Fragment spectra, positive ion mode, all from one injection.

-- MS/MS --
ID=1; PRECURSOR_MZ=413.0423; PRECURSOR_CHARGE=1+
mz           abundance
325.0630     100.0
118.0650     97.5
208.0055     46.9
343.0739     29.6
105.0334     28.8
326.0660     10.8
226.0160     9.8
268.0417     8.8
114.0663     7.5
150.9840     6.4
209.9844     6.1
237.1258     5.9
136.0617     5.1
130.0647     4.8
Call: Probably not a sample metabolite as such: iron adduct ion, FeC18H17N2O6+. (p = 0.65). It comes off at 77 s.

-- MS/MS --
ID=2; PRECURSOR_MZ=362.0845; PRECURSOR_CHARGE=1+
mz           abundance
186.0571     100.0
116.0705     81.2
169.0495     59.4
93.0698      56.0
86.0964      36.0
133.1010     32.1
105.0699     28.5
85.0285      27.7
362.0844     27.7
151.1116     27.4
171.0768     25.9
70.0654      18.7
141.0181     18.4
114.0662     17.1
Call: Best ion formula, uncertain: C15H17NNaO8+. A better scan would help confirm this. (p = 0.72). It comes off at 71 s.

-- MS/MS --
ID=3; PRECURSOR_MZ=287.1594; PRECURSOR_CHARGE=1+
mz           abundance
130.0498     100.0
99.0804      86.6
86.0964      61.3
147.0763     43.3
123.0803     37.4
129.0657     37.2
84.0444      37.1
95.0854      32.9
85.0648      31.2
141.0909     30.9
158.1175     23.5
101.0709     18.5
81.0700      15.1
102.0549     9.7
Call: Neutral losses: C5H7NO3 to 158.1175. C13H23N2O5+; most likely C13H22N2O5 as [M+H]+. No structure assigned. Likely class: Carboxylic acids and derivatives. (p = 0.81). It comes off at 73 s.

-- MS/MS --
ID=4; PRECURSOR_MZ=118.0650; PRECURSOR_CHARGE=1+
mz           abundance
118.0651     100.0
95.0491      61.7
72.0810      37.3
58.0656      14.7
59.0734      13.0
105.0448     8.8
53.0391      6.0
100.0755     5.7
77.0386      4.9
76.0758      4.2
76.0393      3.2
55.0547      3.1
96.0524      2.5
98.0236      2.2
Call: Best ion formula, uncertain: C8H8N+. It comes off at 80 s.

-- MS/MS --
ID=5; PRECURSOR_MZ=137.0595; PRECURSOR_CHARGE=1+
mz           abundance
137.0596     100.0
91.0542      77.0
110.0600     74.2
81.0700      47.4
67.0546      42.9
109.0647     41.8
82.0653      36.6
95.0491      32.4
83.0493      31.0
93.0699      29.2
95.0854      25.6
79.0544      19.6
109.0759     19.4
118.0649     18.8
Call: Neutral losses: CO to 109.0647, C2H2O to 95.0491, CO2 to 93.0699, CH2O2 to 91.0542. C8H9O2+; most likely C8H8O2 as [M+H]+. No structure assigned. (p = 0.74). It comes off at 80 s.
Ranked candidates for C8H8O2 [M+H]+: Phenylacetic acid, O=C(O)Cc1ccccc1, p=0.04 | 4-oxatricyclo[4.2.1.03,7]non-1(8)-en-5-one, O=C1OC2CC3=CC2C1C3, p=0.04 | 7,7a-dihydro-4H-1-benzofuran-2-one, O=C1C=C2CC=CCC2O1, p=0.04 | none of these, p=0.88

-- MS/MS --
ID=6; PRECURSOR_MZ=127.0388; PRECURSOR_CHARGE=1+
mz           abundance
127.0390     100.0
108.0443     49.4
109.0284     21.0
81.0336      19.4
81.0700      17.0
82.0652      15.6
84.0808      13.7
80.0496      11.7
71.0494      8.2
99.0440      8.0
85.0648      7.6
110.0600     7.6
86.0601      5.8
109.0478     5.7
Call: Neutral losses: H2O to 109.0284, CO to 99.0440, CH2O2 to 81.0336. Small ions: 109.0284 C6H5O2+, 99.0440 C5H7O2+, 81.0336 C5H5O+, 71.0494 C4H7O+. Formula: undetermined. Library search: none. It comes off at 78 s.

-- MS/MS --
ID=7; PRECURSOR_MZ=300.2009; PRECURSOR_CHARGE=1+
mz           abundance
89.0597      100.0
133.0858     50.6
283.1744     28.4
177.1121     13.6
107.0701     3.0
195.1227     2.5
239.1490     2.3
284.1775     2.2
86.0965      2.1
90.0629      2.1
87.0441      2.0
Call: Neutral losses: NH3 to 283.1744. Likely Hexaethylene glycol, OCCOCCOCCOCCOCCOCCO (C12H26O7, [M+NH4]+). Likely class: Organooxygen compounds. (p = 0.76). It comes off at 83 s.
Ranked candidates for C12H26O7 [M+NH4]+: Hexaethylene glycol, OCCOCCOCCOCCOCCOCCO, p=0.76 | none of these, p=0.24

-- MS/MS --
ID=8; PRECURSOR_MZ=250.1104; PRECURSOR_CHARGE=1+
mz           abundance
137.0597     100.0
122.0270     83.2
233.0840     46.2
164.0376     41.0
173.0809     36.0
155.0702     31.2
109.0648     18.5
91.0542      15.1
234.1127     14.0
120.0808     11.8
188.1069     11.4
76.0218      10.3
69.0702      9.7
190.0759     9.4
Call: Neutral losses: NH3 to 233.0840. C10H20NO4S+; most likely C10H19NO4S as [M+H]+. No structure assigned. Likely class: Carboxylic acids and derivatives. A better scan would help confirm this. (p = 0.83). It comes off at 77 s.
Ranked candidates for C10H19NO4S [M+H]+: N-acetylfelinine*, CC(=O)NC(CSC(C)(C)CCO)C(=O)O, p=0.14 | CC(=O)NC(CSCCC(C)(C)O)C(=O)O, p=0.03 | none of these, p=0.83

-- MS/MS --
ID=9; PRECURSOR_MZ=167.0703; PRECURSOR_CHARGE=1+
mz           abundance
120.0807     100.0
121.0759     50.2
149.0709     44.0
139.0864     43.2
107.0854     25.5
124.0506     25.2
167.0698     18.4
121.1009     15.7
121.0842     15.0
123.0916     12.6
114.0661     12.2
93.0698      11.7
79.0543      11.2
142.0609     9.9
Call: Neutral losses: C2H2O3 to 93.0698. Small ions: 124.0506 C5H6N3O+, 121.0759 C7H9N2+, 114.0661 C4H8N3O+, 107.0854 C8H11+, 93.0698 C7H9+, 79.0543 C6H7+. Formula: undetermined. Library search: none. It comes off at 81 s.

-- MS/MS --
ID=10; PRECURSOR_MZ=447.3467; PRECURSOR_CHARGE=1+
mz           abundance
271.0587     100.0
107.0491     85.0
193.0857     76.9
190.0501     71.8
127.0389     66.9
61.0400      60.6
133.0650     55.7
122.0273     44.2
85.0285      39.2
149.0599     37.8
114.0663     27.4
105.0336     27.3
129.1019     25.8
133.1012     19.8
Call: Small ions: 133.1012 C10H13+, 129.1019 C6H13N2O+, 127.0389 C6H7O3+, 114.0663 C4H8N3O+, 107.0491 C7H7O+, 85.0285 C4H5O2+. Formula: undetermined. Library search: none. It comes off at 74 s.

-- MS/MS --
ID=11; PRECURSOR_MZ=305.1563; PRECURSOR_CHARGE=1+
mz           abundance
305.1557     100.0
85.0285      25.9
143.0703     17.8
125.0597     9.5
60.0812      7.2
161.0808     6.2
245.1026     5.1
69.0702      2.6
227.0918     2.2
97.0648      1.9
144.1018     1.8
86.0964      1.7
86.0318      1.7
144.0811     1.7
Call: [M+Na]+ of C12H26O7; a weak lead is Hexaethylene glycol, OCCOCCOCCOCCOCCOCCO or something close to it. This ion alone may not settle the call. (p = 0.64). It comes off at 83 s.

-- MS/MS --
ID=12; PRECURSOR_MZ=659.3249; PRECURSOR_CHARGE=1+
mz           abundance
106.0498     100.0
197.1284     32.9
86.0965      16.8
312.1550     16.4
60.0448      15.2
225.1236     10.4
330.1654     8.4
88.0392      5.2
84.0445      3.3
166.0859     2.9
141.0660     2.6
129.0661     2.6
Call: Best ion formula, uncertain: C28H47N6O12+. (p = 0.89). It comes off at 71 s.
Ranked candidates for C14H23N3O6 [2M+H]+: CC(C)CC(NC(=O)C1CCC(=O)N1)C(=O)NC(CO)C(=O)O (in silico), p=0.20 | none of these, p=0.80

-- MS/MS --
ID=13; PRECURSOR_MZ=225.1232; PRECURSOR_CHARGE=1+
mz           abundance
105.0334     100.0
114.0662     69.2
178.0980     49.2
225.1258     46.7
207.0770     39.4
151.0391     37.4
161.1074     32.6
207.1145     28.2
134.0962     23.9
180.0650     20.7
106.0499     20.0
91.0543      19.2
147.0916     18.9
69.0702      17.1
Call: Neutral losses: C2H7N to 180.0650, CH2O2 + H2O to 161.1074. Best ion formula, uncertain: C11H17N2O3+. (p = 0.78). It comes off at 78 s.
Ranked candidates for C11H16N2O3 [M+H]+: Butalbital, C=CCC1(CC(C)C)C(=O)NC(=O)NC1=O, p=0.22 | Vinbarbital, CCC=C(C)C1(CC)C(=O)NC(=O)NC1=O, p=0.18 | Talbutal, C=CCC1(C(C)CC)C(=O)NC(=O)NC1=O, p=0.04 | 5-Allyl-5-butylbarbituric acid, C=CCC1(CCCC)C(=O)NC(=O)NC1=O, p=0.04 | none of these, p=0.52

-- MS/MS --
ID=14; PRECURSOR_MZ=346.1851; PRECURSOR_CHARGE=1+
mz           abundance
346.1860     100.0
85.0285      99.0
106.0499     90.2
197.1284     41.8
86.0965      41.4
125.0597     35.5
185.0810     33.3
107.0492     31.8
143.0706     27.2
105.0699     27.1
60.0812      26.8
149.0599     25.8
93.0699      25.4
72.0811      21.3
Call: Best ion formula, uncertain: C16H28NO7+. (p = 0.58). It comes off at 71 s.

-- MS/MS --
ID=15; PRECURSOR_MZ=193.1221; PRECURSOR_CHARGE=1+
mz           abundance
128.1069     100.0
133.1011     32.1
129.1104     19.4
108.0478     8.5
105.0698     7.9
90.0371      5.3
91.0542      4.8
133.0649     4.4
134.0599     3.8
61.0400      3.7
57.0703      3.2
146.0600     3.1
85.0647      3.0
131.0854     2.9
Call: Neutral losses: C2H4O2 to 133.1011. C12H17O2+; most likely C12H16O2 as [M+H]+. No structure assigned. Some main peaks are unassigned, so the spectrum may be mixed. It comes off at 73 s.

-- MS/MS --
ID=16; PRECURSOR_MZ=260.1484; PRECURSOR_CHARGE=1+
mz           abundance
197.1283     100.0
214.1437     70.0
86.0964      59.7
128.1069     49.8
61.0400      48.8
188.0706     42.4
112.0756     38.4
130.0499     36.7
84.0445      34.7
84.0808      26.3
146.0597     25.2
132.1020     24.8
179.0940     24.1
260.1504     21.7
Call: Neutral losses: CH2O2 to 214.1437, C5H8O4 to 128.1069. Best ion formula, uncertain: C12H22NO5+. (p = 0.56). It comes off at 70 s.

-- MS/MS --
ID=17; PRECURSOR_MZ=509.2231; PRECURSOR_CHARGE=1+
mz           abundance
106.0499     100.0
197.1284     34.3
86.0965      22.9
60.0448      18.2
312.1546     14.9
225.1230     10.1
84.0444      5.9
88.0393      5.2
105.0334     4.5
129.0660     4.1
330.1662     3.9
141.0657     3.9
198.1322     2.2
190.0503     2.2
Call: Small ions: 106.0499 C3H8NO3+, 88.0393 C3H6NO2+, 86.0965 C5H12N+, 84.0444 C4H6NO+, 60.0448 C2H6NO+. Possible markers: 86.0965 (leucine or isoleucine immonium). Formula: undetermined. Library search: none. It comes off at 74 s.

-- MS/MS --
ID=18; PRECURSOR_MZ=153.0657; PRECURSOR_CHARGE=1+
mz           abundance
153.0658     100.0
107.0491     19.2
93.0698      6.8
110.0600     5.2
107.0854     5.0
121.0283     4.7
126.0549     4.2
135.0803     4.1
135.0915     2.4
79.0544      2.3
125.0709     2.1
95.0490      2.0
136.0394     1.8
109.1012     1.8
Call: Neutral losses: HCN to 126.0549, CO to 125.0709, HNCO to 110.0600. C7H9N2O2+; most likely C7H8N2O2 as [M+H]+. No structure assigned. It comes off at 82 s.

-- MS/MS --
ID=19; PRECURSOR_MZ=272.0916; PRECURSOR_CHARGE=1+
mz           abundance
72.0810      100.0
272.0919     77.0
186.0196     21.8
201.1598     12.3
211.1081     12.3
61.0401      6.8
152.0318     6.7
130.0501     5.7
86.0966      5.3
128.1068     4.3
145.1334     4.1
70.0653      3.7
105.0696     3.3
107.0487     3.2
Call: C10H19NNaO4S+; most likely C10H19NO4S as [M+Na]+. No structure assigned. Likely class: Carboxylic acids and derivatives. A better scan would help confirm this. (p = 0.83). It comes off at 78 s.
Ranked candidates for C10H19NO4S [M+Na]+: N-acetylfelinine*, CC(=O)NC(CSC(C)(C)CCO)C(=O)O, p=0.28 | CCCCC(O)SCC(NC(C)=O)C(=O)O (in silico), p=0.03 | none of these, p=0.69

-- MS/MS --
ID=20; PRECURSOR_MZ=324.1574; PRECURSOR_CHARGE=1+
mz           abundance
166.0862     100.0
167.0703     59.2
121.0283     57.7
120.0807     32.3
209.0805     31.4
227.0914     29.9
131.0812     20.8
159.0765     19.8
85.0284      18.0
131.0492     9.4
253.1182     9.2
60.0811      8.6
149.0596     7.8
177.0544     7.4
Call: Small ions: 159.0765 C6H11N2O3+, 131.0812 C5H11N2O2+, 120.0807 C8H10N+, 85.0284 C4H5O2+, 60.0811 C3H10N+. Possible markers: 120.0807 (phenylalanine immonium), 85.0284 (the acylcarnitine marker). Formula: undetermined. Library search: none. It comes off at 71 s.

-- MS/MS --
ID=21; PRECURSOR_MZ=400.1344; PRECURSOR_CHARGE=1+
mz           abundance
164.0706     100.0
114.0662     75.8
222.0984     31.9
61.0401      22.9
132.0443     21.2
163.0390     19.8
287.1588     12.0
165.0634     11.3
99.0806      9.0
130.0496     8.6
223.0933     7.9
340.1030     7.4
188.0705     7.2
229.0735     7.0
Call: Small ions: 130.0496 C5H8NO3+, 114.0662 C4H8N3O+, 99.0806 C6H11O+. Formula: undetermined. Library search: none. It comes off at 76 s.

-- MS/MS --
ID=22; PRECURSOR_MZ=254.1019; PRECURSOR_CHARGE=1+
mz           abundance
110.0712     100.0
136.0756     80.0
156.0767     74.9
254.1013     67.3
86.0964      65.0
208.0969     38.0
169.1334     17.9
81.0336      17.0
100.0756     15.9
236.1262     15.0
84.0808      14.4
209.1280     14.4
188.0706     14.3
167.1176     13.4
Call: Neutral losses: CH2O2 to 208.0969. Best ion formula, uncertain: C12H16NO5+. A better scan would help confirm this. It comes off at 70 s.

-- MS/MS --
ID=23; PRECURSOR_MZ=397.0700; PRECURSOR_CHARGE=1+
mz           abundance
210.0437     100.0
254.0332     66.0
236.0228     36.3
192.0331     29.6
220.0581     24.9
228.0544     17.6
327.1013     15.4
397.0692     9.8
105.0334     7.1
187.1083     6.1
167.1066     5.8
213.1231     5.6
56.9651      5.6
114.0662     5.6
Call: Ranked ion formulas (unconfirmed): C16H17N2O8S+, score 0.80. Top candidate: [M+H]+ of C16H16N2O8S. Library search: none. It comes off at 75 s.

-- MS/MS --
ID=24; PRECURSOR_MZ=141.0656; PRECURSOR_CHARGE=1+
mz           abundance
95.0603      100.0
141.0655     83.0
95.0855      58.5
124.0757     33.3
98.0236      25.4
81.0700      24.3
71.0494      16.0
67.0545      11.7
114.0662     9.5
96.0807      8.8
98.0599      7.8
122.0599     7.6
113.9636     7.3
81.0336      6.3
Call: Neutral losses: CH2O2 to 95.0603. C6H9N2O2+; most likely C6H8N2O2 as [M+H]+. No structure assigned. (p = 0.87). It comes off at 74 s.

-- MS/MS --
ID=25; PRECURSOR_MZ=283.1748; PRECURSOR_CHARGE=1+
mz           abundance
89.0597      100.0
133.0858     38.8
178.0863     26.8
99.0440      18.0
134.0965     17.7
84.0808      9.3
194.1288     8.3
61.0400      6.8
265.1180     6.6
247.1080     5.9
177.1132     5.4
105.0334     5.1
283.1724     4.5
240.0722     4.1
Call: [M+H]+ of C12H26O7; best candidate, uncertain: Hexaethylene glycol, OCCOCCOCCOCCOCCOCCO. Likely class: Organooxygen compounds. (p = 0.58). It comes off at 83 s.
Ranked candidates for C12H26O7 [M+H]+: Hexaethylene glycol, OCCOCCOCCOCCOCCOCCO, p=0.58 | none of these, p=0.42

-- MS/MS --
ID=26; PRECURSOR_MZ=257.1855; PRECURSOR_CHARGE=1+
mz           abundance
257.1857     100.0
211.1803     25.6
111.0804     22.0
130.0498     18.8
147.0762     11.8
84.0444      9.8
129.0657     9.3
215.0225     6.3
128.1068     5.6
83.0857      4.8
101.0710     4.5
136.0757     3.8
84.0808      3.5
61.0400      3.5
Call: Neutral losses: CH2O2 to 211.1803. C13H25N2O3+; most likely C13H24N2O3 as [M+H]+. No structure assigned. Likely class: Carboxylic acids and derivatives. (p = 0.78). It comes off at 73 s.
Ranked candidates for C13H24N2O3 [M+H]+: 2-amino-6-(cyclohexanecarbonylamino)hexanoic acid, NC(CCCCNC(=O)C1CCCCC1)C(=O)O, p=0.15 | CCCCC=CC(=O)NC(CCCCN)C(=O)O (in silico), p=0.10 | none of these, p=0.75

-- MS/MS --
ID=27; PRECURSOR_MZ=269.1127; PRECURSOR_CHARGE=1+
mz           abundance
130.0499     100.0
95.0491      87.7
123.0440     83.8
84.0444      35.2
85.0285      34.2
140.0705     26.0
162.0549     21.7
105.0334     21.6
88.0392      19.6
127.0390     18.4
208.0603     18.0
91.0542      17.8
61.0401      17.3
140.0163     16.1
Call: Neutral losses: C5H7NO3 to 140.0705. C12H17N2O5+; most likely C12H16N2O5 as [M+H]+. No structure assigned. Likely class: Carboxylic acids and derivatives. (p = 0.76). It comes off at 82 s.

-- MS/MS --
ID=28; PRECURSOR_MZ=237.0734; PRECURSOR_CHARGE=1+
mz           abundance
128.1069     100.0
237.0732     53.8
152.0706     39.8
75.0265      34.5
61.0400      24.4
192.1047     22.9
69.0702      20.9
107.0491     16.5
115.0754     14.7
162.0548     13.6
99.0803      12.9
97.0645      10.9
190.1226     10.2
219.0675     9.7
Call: Best ion formula, uncertain: C10H14NaO5+. This ion alone may not settle the call. Some main peaks are unassigned, so the spectrum may be mixed. It comes off at 76 s.

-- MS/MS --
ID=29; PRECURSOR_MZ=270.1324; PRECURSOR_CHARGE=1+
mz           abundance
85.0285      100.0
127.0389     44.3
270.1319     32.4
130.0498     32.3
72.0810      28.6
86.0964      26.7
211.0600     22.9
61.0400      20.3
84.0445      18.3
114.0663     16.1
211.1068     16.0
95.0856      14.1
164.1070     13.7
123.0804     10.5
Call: Neutral losses: C3H9N to 211.0600. C13H20NO5+; most likely C13H19NO5 as [M+H]+. No structure assigned. (p = 0.71). It comes off at 70 s.

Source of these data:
Source: Homo sapiens
MS platform: Q Exactive
Study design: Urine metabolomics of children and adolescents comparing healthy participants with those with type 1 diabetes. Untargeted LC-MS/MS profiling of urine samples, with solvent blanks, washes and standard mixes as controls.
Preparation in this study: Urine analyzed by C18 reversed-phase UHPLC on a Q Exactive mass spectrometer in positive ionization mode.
Run details: material: urine; method: C18 RP-UHPLC positive mode, Q Exactive; clinical group: type 1 diabetes
Dataset: SEED Grants - - Urine
Tags: GNPS, Urine, SEED Grants, Metabolomics
